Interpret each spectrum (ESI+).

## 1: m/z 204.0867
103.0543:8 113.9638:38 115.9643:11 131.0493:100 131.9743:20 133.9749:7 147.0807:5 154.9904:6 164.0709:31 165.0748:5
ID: Best ion formula, uncertain: C8H14NO5+. This spectrum alone may not be enough to confirm it. Some main peaks are unassigned, so the spectrum may be mixed. Eluted at 329 s.

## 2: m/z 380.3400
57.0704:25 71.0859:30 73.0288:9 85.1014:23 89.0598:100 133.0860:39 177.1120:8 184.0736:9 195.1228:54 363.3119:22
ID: Likely 3,6,9,12-Tetraoxatetracosan-1-ol, CCCCCCCCCCCCOCCOCCOCCOCCO or a close isomer (C20H42O5, [M+NH4]+). Likely class: Organooxygen compounds. Eluted at 330 s.
Possible structures for C20H42O5 [M+NH4]+ (probability): 3,6,9,12-Tetraoxatetracosan-1-ol, CCCCCCCCCCCCOCCOCCOCCOCCO 0.79 | 2-[2-[2-[2-(5-methylundecoxy)ethoxy]ethoxy]ethoxy]ethanol, CCCCCCC(C)CCCCOCCOCCOCCOCCO 0.05 | none of these 0.16
Peak formulas, by exact mass: 57.0704: C4H9+ | 71.0859: C5H11+ | 73.0288: C3H5O2+ | 85.1014: C6H13+ | 195.1228: C8H19O5+ | 363.3119: C20H43O5+

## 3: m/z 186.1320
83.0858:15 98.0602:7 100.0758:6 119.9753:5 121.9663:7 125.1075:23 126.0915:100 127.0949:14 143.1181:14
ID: Likely formula C9H16N2O2 ([M+H]+, ion C9H17N2O2+). The selected precursor is its M+1 isotope peak. Eluted at 330 s.

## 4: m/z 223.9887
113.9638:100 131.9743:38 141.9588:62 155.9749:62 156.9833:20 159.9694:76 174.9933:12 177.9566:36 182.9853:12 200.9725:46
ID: Likely inorganic or metal-containing ion. Eluted at 330 s.

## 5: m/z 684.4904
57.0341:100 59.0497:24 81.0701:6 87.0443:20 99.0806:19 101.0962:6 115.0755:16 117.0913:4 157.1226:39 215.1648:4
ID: Best ion formula, uncertain: C34H70NO12+. Eluted at 331 s.
Peak formulas, by exact mass: 57.0341: C3H5O+ | 59.0497: C3H7O+ | 81.0701: C6H9+ | 87.0443: C4H7O2+ | 99.0806: C6H11O+ | 101.0962: C6H13O+ | 115.0755: C6H11O2+ | 117.0913: C6H13O2+ | 157.1226: C9H17O2+ | 215.1648: C12H23O3+

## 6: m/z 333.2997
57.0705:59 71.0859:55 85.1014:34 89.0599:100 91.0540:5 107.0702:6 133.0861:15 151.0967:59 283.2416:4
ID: [M+H]+ of C19H40O4; a weak lead is 2-[2-(2-tridecoxyethoxy)ethoxy]ethanol, CCCCCCCCCCCCCOCCOCCOCCO or something close to it. Likely class: Organooxygen compounds. Eluted at 332 s.
Possible structures for C19H40O4 [M+H]+ (probability): 2-[2-(2-tridecoxyethoxy)ethoxy]ethanol, CCCCCCCCCCCCCOCCOCCOCCO 0.65 | 2-[2-[2-(11-methyldodecoxy)ethoxy]ethoxy]ethanol, CC(C)CCCCCCCCCCOCCOCCOCCO 0.04 | none of these 0.31
Peak formulas, by exact mass: 57.0705: C4H9+ | 71.0859: C5H11+ | 85.1014: C6H13+ | 91.0540: C7H7+ | 107.0702: C4H11O3+ | 151.0967: C6H15O4+

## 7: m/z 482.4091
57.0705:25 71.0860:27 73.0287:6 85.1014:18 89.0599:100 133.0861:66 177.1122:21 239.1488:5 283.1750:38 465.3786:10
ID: Likely formula C25H52O7 ([M+NH4]+, ion C25H56NO7+). Likely class: Organooxygen compounds. Eluted at 332 s.
Possible structures for C25H52O7 [M+NH4]+ (probability): CCCCCCCCCCCCCOCCOCCOCCOCCOCCOCCO 0.28 | CCCCCCCCCCCC(C)OCCOCCOCCOCCOCCOCCO (in silico) 0.06 | none of these 0.66
Peak formulas, by exact mass: 57.0705: C4H9+ | 71.0860: C5H11+ | 73.0287: C3H5O2+ | 85.1014: C6H13+ | 239.1488: C10H23O6+ | 283.1750: C12H27O7+ | 465.3786: C25H53O7+

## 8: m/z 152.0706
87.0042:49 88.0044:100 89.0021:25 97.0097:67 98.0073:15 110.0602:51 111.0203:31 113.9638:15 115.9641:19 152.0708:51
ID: Ion formula C8H10NO2+; adduct and structure open. Some main peaks are unassigned, so the spectrum may be mixed. Eluted at 333 s.

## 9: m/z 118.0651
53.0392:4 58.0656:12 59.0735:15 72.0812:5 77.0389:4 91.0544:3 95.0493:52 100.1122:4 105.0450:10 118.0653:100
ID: Ion formula C8H8N+; adduct and structure open. Eluted at 333 s.

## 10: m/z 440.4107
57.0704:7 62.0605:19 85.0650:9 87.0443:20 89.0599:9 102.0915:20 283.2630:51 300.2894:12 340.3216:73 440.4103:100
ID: Likely formula C27H53NO3 ([M+H]+, ion C27H54NO3+). Eluted at 333 s.
Possible structures for C27H53NO3 [M+H]+ (probability): CCCCCCCCCCCCCCCC(=O)OCCN1C(C)(C)CC(O)CC1(C)C (in silico) 0.13 | none of these 0.87
Peak formulas, by exact mass: 57.0704: C4H9+ | 62.0605: C2H8NO+ | 85.0650: C5H9O+ | 87.0443: C4H7O2+ | 102.0915: C5H12NO+ | 283.2630: C18H35O2+ | 300.2894: C18H38NO2+ | 340.3216: C21H42NO2+ | 440.4103: C27H54NO3+ precursor

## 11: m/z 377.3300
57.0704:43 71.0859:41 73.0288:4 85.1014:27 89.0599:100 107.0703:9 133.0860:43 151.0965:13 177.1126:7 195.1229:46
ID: By mass alone: 107.0703 C4H11O3+, 89.0599 C4H9O2+, 85.1014 C6H13+, 71.0859 C5H11+, 57.0704 C4H9+. Possible markers: 89.0599 (polyethylene glycol unit). Eluted at 333 s.

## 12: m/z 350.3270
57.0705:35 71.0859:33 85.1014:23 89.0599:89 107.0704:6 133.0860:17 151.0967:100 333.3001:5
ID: [M+NH4]+ of C19H40O4; a weak lead is 2-[2-(2-tridecoxyethoxy)ethoxy]ethanol, CCCCCCCCCCCCCOCCOCCOCCO or something close to it. Likely class: Organooxygen compounds. Eluted at 334 s.
Possible structures for C19H40O4 [M+NH4]+ (probability): 2-[2-(2-tridecoxyethoxy)ethoxy]ethanol, CCCCCCCCCCCCCOCCOCCOCCO 0.59 | 2-[2-[2-(11-methyldodecoxy)ethoxy]ethoxy]ethanol, CC(C)CCCCCCCCCCOCCOCCOCCO 0.07 | none of these 0.34
Peak formulas, by exact mass: 57.0705: C4H9+ | 71.0859: C5H11+ | 85.1014: C6H13+ | 107.0704: C4H11O3+ | 151.0967: C6H15O4+ | 333.3001: C19H41O4+

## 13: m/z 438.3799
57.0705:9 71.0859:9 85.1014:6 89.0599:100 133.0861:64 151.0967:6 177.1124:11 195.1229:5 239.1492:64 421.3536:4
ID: Likely formula C23H48O6 ([M+NH4]+, ion C23H52NO6+). Likely class: Organooxygen compounds. Eluted at 335 s.
Possible structures for C23H48O6 [M+NH4]+ (probability): 2-[2-[2-[2-(2-tridecoxyethoxy)ethoxy]ethoxy]ethoxy]ethanol, CCCCCCCCCCCCCOCCOCCOCCOCCOCCO 0.20 | CCCCCCCCCCCC(C)OCCOCCOCCOCCOCCO (in silico) 0.11 | none of these 0.69
Peak formulas, by exact mass: 57.0705: C4H9+ | 71.0859: C5H11+ | 85.1014: C6H13+ | 151.0967: C6H15O4+ | 195.1229: C8H19O5+ | 239.1492: C10H23O6+ | 421.3536: C23H49O6+

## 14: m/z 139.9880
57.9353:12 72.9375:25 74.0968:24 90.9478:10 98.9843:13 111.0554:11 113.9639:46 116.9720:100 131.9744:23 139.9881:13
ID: Likely inorganic or metal-containing ion. Eluted at 336 s.

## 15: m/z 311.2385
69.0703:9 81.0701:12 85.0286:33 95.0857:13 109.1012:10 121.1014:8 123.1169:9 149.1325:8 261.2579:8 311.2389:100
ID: By mass alone: 149.1325 C11H17+, 123.1169 C9H15+, 121.1014 C9H13+, 109.1012 C8H13+, 95.0857 C7H11+, 85.0286 C4H5O2+, 81.0701 C6H9+, 69.0703 C5H9+. Eluted at 336 s.

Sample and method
Organism or sample type: Homo sapiens
Instrument: Q Exactive
Preparation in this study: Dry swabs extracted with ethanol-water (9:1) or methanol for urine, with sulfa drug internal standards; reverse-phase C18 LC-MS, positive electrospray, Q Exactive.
Sample: extract: methanol; material: urine; method: C18 positive ESI, Q Exactive; clinical group: healthy
Title: Amerindians UrbanizationGradient
